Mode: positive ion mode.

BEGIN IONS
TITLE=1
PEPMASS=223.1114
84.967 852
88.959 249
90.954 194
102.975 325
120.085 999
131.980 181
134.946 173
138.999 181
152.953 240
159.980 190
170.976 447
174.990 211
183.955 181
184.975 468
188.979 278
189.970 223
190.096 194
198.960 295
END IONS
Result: Formula: undetermined. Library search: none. It comes off at 1.3 min.

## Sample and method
Source: Mus musculus
MS platform: impact
Run details: material: ear tissue, lesion site or matched center; treatment: Leishmania major infection; time: 8 weeks post-infection; extract: aqueous (50% methanol)
Data set: Leishmania major ear infection Apr 2017
Tags: cutaneous leishmaniasis, ear
